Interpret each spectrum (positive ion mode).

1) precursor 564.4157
strong (>30%): 564.4159 [C35H54N3O3+ precursor] 480.3586
medium (5-30%): 508.3539 [C31H46N3O3+ (C4H8 lost)] 424.2964 [C26H38N3O2+ (C9H16O lost)]
Annotation: Ion formula probably C35H54N3O3+. tR 1462 s.

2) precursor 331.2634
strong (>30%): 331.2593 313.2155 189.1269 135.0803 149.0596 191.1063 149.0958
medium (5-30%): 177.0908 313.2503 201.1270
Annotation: No confident formula. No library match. tR 1475 s.

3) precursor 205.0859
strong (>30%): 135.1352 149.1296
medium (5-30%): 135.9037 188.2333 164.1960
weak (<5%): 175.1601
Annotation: Composition C12H13O3+; not identified further. This scan alone may not settle the call. Much of the strong signal is not assigned to this ion. tR 1465 s.

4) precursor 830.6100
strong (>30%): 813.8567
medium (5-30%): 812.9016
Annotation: Ion formula probably C42H86NO14+. What was isolated is the M+2 isotope of that ion. tR 1469 s.

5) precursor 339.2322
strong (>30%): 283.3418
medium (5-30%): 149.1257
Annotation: Composition C23H31O2+; not identified further. This scan alone may not settle the call. Much of the strong signal is not assigned to this ion. tR 1481 s.

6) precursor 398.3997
strong (>30%): 398.3986 [C25H52NO2+ precursor] 268.2999 [C18H38N+ (C7H14O2 lost)]
medium (5-30%): 380.3529
weak (<5%): 352.3574 [C23H46NO+ (C2H6O lost)] 309.2787 368.3513 [C23H46NO2+ (C2H6 lost)] 212.2378 [C14H30N+ (C11H22O2 lost)] 226.2159 [C14H28NO+ (C11H24O lost)] 123.1174 [C9H15+]
Annotation: Ion formula probably C25H52NO2+. This scan alone may not settle the call. tR 1479 s.

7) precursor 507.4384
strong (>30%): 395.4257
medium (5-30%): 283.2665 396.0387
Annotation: Tentative formulas, best first: C32H59O4+, score 0.40. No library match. tR 1481 s.

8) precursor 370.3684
strong (>30%): 352.3567 [C23H46NO+ (H2O lost)] 195.0359 310.3098 [C20H40NO+ (C3H8O lost)] 324.3258 [C21H42NO+ (C2H6O lost)] 127.1117 [C8H15O+]
medium (5-30%): 155.1430 [C10H19O+] 183.1740 [C12H23O+ (C11H25NO lost)] 211.2055 [C14H27O+ (C9H21NO lost)] 116.9683 106.0862 [C4H12NO2+]
Annotation: Ion formula probably C23H48NO2+. tR 1478 s.

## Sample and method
Source: Homo sapiens
Acquired on: LTQ Orbitrap Velos
Treatment: mock infection
Material: primary human airway epithelial cells
Method: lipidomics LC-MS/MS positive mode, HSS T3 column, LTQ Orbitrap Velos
Time: 12 h
Title: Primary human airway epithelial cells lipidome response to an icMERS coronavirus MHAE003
